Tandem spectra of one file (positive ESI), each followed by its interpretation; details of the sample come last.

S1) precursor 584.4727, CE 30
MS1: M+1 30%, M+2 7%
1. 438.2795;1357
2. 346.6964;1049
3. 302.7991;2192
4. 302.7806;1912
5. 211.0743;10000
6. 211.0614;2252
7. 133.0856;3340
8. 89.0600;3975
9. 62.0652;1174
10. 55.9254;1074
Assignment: Ion formula probably C30H66NO9+. RT 271 s.

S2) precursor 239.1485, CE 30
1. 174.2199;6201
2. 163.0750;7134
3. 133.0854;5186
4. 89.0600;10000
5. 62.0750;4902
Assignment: C10H23O6+; most likely C10H22O6 as [M+H]+. No structure assigned. Much of the strong signal is not assigned to this ion. The spectrum may be mixed. RT 271 s.

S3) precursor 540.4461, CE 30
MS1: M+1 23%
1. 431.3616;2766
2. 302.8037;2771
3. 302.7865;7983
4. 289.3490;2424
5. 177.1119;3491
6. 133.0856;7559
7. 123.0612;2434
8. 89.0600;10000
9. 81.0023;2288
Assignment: Ion formula probably C28H62NO8+. Confidence 0.58. RT 272 s.
Candidates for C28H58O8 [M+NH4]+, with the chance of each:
0.22 CCCCCCCCCCCCCCOCCOCCOCCOCCOCCOCCOCCO
0.78 not listed

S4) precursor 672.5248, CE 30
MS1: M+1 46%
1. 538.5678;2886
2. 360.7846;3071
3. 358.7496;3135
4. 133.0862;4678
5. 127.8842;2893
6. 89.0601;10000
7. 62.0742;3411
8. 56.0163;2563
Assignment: Ion formula probably C34H74NO11+. Much of the strong signal is not assigned to this ion. RT 272 s.

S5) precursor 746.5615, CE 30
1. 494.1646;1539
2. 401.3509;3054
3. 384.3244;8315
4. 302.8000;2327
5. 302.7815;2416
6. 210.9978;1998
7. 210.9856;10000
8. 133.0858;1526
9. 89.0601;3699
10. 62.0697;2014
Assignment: Unassigned. The spectrum may be mixed. RT 273 s.

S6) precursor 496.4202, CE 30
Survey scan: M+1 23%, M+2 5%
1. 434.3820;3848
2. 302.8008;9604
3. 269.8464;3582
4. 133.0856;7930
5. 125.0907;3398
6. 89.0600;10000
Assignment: Ion formula probably C26H58NO7+. RT 273 s.

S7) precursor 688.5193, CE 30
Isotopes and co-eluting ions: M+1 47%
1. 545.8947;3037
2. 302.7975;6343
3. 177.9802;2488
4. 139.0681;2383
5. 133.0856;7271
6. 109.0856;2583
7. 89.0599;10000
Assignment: Ion formula probably C34H74NO12+. Confidence 0.55. RT 273 s.
Candidates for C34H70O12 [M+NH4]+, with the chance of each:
0.16 CCCCCCCCCCCCOCCOCCOCCOCCOCCOCCOCCOCCOCCOCCOCCO
0.84 not listed
Fragment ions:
133.0856: C6H13O3+
89.0599: C4H9O2+

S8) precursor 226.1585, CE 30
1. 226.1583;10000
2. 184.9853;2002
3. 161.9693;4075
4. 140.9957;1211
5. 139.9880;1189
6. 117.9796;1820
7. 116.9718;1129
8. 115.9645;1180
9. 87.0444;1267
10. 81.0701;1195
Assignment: No annotation. The spectrum may be mixed. RT 274 s.

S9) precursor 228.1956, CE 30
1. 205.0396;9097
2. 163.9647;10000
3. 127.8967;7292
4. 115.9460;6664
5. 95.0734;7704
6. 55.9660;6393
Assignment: Ion formula probably C13H26NO2+. The spectrum may be mixed. RT 274 s.

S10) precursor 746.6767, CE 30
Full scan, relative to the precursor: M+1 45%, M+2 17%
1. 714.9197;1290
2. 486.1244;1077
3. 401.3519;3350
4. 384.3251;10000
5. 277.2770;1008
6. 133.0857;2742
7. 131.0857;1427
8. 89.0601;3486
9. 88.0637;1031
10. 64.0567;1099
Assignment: Unassigned. RT 275 s.

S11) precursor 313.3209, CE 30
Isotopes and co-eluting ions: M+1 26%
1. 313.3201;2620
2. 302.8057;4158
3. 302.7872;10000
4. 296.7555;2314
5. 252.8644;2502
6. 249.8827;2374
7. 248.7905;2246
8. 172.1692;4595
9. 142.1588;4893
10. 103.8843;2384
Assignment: Ion formula probably C19H41N2O+. The call may need more than this one scan. Much of the strong signal is not assigned to this ion. RT 278 s.

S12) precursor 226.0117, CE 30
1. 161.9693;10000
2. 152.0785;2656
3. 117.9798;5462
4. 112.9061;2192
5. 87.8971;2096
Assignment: Reads as inorganic or metal-containing ion. Confidence 0.65. The spectrum may be mixed. RT 279 s.

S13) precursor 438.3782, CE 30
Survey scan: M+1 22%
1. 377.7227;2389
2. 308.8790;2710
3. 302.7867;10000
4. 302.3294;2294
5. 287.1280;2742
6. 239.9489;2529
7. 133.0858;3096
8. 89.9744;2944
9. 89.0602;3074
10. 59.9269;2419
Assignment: No annotation. RT 281 s.

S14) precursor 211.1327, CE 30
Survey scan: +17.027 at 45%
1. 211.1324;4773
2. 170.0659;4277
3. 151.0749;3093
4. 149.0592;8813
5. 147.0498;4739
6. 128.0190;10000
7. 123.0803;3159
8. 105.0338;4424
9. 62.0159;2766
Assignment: Ion formula probably C12H19O3+. Confidence 0.58. RT 281 s.
Fragment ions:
211.1324: precursor
151.0749: C9H11O2+
149.0592: C9H9O2+
123.0803: C8H11O+
105.0338: C7H5O+

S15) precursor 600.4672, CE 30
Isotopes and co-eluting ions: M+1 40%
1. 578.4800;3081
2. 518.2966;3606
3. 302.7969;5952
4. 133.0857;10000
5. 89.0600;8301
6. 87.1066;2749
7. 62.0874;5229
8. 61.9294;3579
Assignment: [M+NH4]+ of C30H62O10; a weak lead is Polidocanol, CCCCCCCCCCCCOCCOCCOCCOCCOCCOCCOCCOCCOCCO or something close to it. Much of the strong signal is not assigned to this ion. RT 281 s.

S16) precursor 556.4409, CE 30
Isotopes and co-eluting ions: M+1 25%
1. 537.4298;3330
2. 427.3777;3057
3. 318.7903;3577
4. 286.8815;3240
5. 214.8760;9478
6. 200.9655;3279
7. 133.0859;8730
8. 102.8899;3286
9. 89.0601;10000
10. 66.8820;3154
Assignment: [M+NH4]+ of C28H58O9; a weak lead is Octaethylene glycol monododecyl ether, CCCCCCCCCCCCOCCOCCOCCOCCOCCOCCOCCOCCO or something close to it. Much of the strong signal is not assigned to this ion. RT 281 s.

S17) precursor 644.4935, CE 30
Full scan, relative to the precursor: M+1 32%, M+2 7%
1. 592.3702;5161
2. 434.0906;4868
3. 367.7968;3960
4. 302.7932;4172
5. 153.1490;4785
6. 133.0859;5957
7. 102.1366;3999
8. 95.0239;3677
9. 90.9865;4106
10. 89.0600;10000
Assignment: C32H70NO11+; most likely C32H66O11 as [M+NH4]+. No structure assigned. Much of the strong signal is not assigned to this ion. RT 282 s.

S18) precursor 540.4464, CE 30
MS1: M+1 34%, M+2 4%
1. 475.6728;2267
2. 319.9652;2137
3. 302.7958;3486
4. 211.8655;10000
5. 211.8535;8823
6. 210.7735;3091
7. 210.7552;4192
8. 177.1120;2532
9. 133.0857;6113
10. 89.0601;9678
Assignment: Ion formula probably C28H62NO8+. The call may need more than this one scan. Much of the strong signal is not assigned to this ion. RT 282 s.

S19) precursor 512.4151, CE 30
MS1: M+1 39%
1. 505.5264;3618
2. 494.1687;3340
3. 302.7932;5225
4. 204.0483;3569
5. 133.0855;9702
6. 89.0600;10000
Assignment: Ion formula probably C26H58NO8+. Confidence 0.69. RT 282 s.
Candidates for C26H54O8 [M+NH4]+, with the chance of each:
0.39 Dodecylheptaglycol, CCCCCCCCCCCCOCCOCCOCCOCCOCCOCCOCCO
0.05 CCCCCCOCCOCCOCCOCCOCCOCCOCCOCCCCCC
0.04 CCCCCCCOCCOCCOCCOCCOCCOCCOCCOCCCCC
0.52 not listed
Fragment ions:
133.0855: C6H13O3+
89.0600: C4H9O2+

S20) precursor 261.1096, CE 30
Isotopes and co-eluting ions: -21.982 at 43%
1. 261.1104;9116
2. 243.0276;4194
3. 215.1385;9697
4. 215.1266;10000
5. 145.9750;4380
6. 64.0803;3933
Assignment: The ion is C10H22KO5+. This ion alone may not settle the call. Much of the strong signal is not assigned to this ion. RT 283 s.

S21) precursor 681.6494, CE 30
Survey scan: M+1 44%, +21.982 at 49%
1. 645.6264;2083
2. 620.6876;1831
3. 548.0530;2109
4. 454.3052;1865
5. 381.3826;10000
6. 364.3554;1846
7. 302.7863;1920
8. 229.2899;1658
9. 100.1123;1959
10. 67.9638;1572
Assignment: Ion formula probably C42H85N2O4+. RT 283 s.

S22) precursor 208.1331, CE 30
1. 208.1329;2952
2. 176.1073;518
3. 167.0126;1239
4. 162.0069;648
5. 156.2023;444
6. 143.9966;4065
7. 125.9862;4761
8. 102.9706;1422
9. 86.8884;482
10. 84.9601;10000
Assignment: Ion formula probably C12H18NO2+. The call may need more than this one scan. Much of the strong signal is not assigned to this ion. The spectrum may be mixed. RT 283 s.

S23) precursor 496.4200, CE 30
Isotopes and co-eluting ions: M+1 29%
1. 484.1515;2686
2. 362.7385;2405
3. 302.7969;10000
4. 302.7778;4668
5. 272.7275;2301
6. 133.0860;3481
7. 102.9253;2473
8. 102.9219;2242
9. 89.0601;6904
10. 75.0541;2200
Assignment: No confident match or formula. RT 283 s.

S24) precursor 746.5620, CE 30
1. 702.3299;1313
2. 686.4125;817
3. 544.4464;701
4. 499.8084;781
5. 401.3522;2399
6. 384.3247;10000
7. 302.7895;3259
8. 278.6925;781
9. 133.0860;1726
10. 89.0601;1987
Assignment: No confident match or formula. The spectrum may be mixed. RT 283 s.

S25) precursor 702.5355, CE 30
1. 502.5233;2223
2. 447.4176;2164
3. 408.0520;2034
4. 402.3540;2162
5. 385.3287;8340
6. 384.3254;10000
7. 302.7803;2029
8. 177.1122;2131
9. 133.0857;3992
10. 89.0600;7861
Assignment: Ion formula probably C35H76NO12+. The call may need more than this one scan. The spectrum may be mixed. RT 284 s.

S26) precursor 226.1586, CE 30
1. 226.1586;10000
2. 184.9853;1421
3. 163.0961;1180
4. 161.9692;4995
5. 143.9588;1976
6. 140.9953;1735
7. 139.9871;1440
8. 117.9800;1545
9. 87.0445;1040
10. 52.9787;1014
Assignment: Reads as inorganic or metal-containing ion. Confidence 0.80. The spectrum may be mixed. RT 284 s.

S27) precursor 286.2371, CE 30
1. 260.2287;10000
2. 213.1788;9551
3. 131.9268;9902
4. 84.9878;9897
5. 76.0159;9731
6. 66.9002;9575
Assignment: Ion formula probably C16H32NO3+. A better scan would help confirm this. Much of the strong signal is not assigned to this ion. The spectrum may be mixed. RT 285 s.

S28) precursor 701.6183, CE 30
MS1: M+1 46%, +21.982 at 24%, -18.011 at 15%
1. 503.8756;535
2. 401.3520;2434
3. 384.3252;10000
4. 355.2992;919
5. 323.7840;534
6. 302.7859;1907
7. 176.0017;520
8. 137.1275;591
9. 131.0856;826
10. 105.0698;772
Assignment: Candidate ion formulas, none certain: C44H81N2O4+, score 0.34. RT 285 s.

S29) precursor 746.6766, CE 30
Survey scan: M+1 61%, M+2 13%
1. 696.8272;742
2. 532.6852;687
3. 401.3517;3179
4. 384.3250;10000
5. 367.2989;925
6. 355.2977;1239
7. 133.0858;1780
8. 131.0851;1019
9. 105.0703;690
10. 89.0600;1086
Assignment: No annotation. RT 285 s.

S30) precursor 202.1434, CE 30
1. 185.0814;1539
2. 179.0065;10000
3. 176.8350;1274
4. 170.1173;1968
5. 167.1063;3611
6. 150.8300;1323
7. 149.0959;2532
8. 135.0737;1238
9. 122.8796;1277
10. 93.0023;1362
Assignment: Ion formula probably C10H20NO3+. The call may need more than this one scan. Much of the strong signal is not assigned to this ion. The spectrum may be mixed. RT 287 s.

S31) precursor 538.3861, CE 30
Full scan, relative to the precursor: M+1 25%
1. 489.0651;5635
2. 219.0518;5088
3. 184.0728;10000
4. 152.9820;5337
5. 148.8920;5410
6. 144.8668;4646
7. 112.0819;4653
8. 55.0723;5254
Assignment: Ion formula probably C27H57NO7P+. Much of the strong signal is not assigned to this ion. RT 287 s.

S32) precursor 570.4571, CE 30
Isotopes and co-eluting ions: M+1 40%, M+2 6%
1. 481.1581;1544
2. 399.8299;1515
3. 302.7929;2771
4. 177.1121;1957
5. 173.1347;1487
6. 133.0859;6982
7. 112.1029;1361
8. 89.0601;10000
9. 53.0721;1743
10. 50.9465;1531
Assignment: Ion formula probably C29H64NO9+. The call may need more than this one scan. Confidence 0.75. RT 288 s.
Fragment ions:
177.1121: C8H17O4+
133.0859: C6H13O3+
89.0601: C4H9O2+

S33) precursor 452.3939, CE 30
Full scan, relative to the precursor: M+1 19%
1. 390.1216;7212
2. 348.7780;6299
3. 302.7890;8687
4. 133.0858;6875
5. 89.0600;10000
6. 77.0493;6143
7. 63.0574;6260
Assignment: Ion formula probably C24H54NO6+. Much of the strong signal is not assigned to this ion. RT 288 s.

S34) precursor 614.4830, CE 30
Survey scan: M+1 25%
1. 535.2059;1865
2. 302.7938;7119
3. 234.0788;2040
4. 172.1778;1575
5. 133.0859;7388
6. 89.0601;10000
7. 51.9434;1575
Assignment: Ion formula probably C31H68NO10+. Confidence 0.69. RT 289 s.
Candidates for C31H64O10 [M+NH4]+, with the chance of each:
0.16 CCCCCCCCCCCCCOCCOCCOCCOCCOCCOCCOCCOCCOCCO
0.84 not listed
Fragment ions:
133.0859: C6H13O3+
89.0601: C4H9O2+

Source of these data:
Instrument: Thermo Q Exactive HF-X Orbitrap
Study design: Hep3B liver cells expressing wild type or I148M mutant PNPLA3 were grown with or without oleic acid to study effects on the cellular lipidome. The design crosses genotype with oleic acid supplementation, with three biological replicates and technical injections each.
Run type: pooled QC
Method: data-dependent MS2, positive mode
Run details: chromatography: Reversed phase; Thermo Accucore C30 (150 x 2.1mm,2.6um); material: Hep3B Cells
Project: Hep3B PNPLA3 wild type and PNPLA3(I148M) lipidomics
Repository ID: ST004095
